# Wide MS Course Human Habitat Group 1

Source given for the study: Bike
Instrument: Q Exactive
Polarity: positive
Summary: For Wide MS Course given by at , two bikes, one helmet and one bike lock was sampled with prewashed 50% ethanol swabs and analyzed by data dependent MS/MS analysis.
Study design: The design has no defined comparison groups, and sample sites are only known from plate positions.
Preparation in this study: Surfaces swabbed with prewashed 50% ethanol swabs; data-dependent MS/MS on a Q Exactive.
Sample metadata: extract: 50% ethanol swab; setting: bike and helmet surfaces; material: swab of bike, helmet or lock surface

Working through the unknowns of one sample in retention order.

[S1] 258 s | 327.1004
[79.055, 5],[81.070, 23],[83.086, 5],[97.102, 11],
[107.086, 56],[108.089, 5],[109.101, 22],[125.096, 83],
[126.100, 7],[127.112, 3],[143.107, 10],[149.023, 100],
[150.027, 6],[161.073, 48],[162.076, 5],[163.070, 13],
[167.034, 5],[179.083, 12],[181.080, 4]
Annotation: Small ions: 143.107 C8H15O2+, 109.101 C8H13+, 107.086 C8H11+, 97.102 C7H13+, 81.070 C6H9+. No formula scored well. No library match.

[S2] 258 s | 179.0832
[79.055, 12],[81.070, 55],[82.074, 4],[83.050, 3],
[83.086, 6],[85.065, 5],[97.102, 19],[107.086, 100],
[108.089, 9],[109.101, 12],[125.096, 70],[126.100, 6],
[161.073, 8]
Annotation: C8H16ClO2+; most likely C8H15ClO2 as [M+H]+. No structure assigned. Estimated probability 0.81.

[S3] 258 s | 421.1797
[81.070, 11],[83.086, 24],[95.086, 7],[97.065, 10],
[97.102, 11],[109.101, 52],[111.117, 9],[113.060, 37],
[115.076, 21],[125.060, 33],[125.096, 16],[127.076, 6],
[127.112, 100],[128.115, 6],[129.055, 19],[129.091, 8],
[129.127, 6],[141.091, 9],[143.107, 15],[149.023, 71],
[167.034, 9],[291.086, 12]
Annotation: Small ions: 143.107 C8H15O2+, 129.055 C6H9O3+, 127.112 C8H15O+, 125.060 C7H9O2+, 115.076 C6H11O2+, 113.060 C6H9O2+, 109.101 C8H13+, 83.086 C6H11+. Formula candidates: C29H25O3+ 0.67. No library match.

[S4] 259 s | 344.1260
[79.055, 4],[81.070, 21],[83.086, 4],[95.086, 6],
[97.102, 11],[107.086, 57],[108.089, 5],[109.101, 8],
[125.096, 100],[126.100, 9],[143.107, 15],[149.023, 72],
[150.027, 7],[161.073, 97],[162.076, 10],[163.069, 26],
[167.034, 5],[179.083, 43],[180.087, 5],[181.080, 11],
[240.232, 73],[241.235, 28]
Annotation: Small ions: 143.107 C8H15O2+, 109.101 C8H13+, 107.086 C8H11+, 97.102 C7H13+, 95.086 C7H11+, 81.070 C6H9+. No formula scored well. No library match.

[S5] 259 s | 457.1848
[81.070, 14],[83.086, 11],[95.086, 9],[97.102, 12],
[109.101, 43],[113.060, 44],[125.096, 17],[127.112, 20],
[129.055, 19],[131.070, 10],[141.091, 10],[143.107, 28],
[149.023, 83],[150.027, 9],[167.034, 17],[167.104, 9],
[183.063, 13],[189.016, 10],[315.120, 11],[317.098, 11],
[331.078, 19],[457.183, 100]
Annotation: Small ions: 143.107 C8H15O2+, 129.055 C6H9O3+, 127.112 C8H15O+, 113.060 C6H9O2+, 109.101 C8H13+, 97.102 C7H13+, 83.086 C6H11+, 81.070 C6H9+. No formula scored well. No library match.

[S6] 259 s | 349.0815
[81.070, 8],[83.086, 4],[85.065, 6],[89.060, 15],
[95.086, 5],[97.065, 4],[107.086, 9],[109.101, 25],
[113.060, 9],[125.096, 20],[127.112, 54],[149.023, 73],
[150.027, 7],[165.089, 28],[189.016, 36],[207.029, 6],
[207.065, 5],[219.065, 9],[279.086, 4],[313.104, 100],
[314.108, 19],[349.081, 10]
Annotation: Precursor loses HCl to 313.104. Small ions: 127.112 C8H15O+, 113.060 C6H9O2+, 109.101 C8H13+, 107.086 C8H11+, 95.086 C7H11+, 89.060 C4H9O2+, 85.065 C5H9O+, 81.070 C6H9+. Formula candidates: C16H19ClNaO5+ 0.08. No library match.

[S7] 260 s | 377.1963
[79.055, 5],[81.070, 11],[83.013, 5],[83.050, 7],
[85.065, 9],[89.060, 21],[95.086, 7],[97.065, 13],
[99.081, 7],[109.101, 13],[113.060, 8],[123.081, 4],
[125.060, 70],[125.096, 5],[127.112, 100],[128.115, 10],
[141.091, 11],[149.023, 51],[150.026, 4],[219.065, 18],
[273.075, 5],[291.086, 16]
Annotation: Best ion formula, uncertain: C21H29O6+. This spectrum alone may not be enough to confirm it. Estimated probability 0.54.

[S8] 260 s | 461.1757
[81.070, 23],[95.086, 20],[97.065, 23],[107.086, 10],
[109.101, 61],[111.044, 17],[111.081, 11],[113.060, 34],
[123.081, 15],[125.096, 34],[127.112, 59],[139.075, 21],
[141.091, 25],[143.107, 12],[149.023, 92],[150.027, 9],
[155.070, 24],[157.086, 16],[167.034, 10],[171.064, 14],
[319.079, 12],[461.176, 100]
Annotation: Small ions: 155.070 C8H11O3+, 141.091 C8H13O2+, 127.112 C8H15O+, 113.060 C6H9O2+, 109.101 C8H13+, 97.065 C6H9O+, 95.086 C7H11+, 81.070 C6H9+. Formula candidates: C19H29N2O11+ 0.73. Top candidate: [M+H]+ of C19H28N2O11. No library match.

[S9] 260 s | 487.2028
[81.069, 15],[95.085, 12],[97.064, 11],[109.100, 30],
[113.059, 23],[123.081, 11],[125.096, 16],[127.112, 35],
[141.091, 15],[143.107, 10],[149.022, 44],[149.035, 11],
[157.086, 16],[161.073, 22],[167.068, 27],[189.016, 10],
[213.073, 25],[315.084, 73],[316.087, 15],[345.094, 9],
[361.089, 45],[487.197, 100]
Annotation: Small ions: 157.086 C8H13O3+, 143.107 C8H15O2+, 141.091 C8H13O2+, 127.112 C8H15O+, 81.069 C6H9+. No formula scored well. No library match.

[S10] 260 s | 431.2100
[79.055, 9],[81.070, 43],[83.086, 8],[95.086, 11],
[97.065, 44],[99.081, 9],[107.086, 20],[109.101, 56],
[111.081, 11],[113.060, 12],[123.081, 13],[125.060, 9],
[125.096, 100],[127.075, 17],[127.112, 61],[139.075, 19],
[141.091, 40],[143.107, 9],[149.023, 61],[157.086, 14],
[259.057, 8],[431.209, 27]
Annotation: Small ions: 127.112 C8H15O+, 127.075 C7H11O2+, 113.060 C6H9O2+, 109.101 C8H13+, 107.086 C8H11+, 97.065 C6H9O+, 95.086 C7H11+, 81.070 C6H9+. Formula candidates: C21H35O7S+ 0.76. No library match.

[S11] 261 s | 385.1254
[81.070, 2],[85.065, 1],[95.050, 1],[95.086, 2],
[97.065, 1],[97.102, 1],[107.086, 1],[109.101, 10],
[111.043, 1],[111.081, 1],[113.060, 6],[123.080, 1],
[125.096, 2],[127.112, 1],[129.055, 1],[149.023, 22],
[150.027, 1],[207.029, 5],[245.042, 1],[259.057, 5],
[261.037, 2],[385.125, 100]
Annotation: Best ion formula, uncertain: C19H22NaO7+. Estimated probability 0.74.

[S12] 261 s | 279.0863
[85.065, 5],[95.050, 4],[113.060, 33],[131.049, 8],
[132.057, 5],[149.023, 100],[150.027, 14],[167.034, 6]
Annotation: Best ion formula, uncertain: C14H15O6+. Estimated probability 0.58.

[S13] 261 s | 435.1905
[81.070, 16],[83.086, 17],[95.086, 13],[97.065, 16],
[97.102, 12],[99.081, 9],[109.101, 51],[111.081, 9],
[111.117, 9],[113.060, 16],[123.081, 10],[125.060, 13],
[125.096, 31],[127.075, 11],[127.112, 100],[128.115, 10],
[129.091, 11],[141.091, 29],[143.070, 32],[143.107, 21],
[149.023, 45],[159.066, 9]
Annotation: Small ions: 143.107 C8H15O2+, 143.070 C7H11O3+, 141.091 C8H13O2+, 127.112 C8H15O+, 113.060 C6H9O2+, 109.101 C8H13+, 97.065 C6H9O+, 83.086 C6H11+. Formula candidates: C16H37O9P2+ 0.55; C17H31N4O7S+ 0.17; C25H27N2O5+ 0.14. Top candidate: [M+H]+ of C16H36O9P2. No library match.

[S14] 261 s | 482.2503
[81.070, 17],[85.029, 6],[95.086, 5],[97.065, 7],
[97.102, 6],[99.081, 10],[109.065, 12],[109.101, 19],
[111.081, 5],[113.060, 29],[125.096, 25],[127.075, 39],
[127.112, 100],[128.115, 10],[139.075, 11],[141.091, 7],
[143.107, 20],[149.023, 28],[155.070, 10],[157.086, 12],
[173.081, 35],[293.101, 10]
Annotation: Small ions: 157.086 C8H13O3+, 143.107 C8H15O2+, 127.112 C8H15O+, 127.075 C7H11O2+, 113.060 C6H9O2+, 109.101 C8H13+, 109.065 C7H9O+, 81.070 C6H9+. Formula candidates: C21H41NO9P+ 0.35; C23H36N3O8+ 0.12. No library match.

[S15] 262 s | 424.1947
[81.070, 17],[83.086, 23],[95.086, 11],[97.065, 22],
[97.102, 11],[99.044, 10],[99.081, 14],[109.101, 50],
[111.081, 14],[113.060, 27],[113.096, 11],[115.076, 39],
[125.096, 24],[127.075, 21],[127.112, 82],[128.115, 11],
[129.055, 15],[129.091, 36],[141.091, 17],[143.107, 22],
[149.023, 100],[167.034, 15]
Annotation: Small ions: 143.107 C8H15O2+, 129.091 C7H13O2+, 127.112 C8H15O+, 115.076 C6H11O2+, 113.060 C6H9O2+, 109.101 C8H13+, 97.065 C6H9O+, 83.086 C6H11+. Formula candidates: C21H30NO8+ 0.19. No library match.

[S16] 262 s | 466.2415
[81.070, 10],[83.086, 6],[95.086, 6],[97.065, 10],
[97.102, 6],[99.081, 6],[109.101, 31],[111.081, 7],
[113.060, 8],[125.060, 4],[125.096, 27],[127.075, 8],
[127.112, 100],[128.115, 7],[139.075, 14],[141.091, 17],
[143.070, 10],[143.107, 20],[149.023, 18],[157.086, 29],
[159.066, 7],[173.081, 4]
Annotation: Small ions: 157.086 C8H13O3+, 143.107 C8H15O2+, 143.070 C7H11O3+, 127.112 C8H15O+, 113.060 C6H9O2+, 109.101 C8H13+, 97.065 C6H9O+, 81.070 C6H9+. Formula candidates: C24H36NO8+ 0.18. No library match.

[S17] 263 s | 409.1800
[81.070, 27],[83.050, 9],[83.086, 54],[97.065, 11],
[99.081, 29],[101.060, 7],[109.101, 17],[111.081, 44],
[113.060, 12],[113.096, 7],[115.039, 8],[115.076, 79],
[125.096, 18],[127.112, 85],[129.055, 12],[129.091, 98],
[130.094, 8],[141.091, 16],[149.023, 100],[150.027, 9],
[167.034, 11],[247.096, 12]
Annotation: Small ions: 129.091 C7H13O2+, 127.112 C8H15O+, 115.076 C6H11O2+, 111.081 C7H11O+, 109.101 C8H13+, 99.081 C6H11O+, 83.086 C6H11+, 81.070 C6H9+. Formula candidates: C28H25O3+ 0.72. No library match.

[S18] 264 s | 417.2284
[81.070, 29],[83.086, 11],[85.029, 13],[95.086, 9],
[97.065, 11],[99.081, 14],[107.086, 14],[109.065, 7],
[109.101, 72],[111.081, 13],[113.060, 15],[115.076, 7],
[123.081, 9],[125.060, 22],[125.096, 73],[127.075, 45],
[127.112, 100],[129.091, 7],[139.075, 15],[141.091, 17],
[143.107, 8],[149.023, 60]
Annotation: Small ions: 141.091 C8H13O2+, 127.112 C8H15O+, 127.075 C7H11O2+, 125.060 C7H9O2+, 113.060 C6H9O2+, 109.101 C8H13+, 99.081 C6H11O+, 81.070 C6H9+. Formula candidates: C24H33O6+ 0.33. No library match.

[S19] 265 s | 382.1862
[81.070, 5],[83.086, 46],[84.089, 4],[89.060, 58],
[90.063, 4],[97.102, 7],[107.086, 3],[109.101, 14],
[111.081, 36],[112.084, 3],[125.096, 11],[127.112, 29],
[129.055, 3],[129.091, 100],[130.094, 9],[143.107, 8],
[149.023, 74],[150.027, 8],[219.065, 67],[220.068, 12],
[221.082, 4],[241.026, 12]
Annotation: Best ion formula, uncertain: C19H28NO7+. Estimated probability 0.82.

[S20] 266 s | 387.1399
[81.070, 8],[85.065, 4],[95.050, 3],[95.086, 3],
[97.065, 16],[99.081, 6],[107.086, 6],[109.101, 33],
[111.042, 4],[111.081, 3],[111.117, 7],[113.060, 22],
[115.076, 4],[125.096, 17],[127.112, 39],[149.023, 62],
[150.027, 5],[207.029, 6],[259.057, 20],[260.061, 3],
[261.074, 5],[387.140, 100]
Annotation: Best ion formula, uncertain: C19H24NaO7+. Another ion of the same compound would help confirm this. Estimated probability 0.73.

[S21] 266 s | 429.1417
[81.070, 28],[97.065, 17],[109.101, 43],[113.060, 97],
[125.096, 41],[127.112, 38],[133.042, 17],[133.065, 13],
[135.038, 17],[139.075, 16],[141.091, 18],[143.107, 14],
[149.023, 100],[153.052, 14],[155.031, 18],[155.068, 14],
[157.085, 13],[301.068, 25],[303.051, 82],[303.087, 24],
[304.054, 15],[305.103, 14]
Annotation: Small ions: 143.107 C8H15O2+, 141.091 C8H13O2+, 127.112 C8H15O+, 113.060 C6H9O2+, 109.101 C8H13+, 97.065 C6H9O+, 81.070 C6H9+. No formula scored well. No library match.

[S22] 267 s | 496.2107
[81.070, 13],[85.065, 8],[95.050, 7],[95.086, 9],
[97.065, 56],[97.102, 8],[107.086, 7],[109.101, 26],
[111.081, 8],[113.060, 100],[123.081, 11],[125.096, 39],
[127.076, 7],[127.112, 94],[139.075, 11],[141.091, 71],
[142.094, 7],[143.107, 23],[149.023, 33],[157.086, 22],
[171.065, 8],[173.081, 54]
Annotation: Small ions: 157.086 C8H13O3+, 143.107 C8H15O2+, 141.091 C8H13O2+, 127.112 C8H15O+, 113.060 C6H9O2+, 109.101 C8H13+, 97.065 C6H9O+, 81.070 C6H9+. Formula candidates: C31H30NO5+ 0.46. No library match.
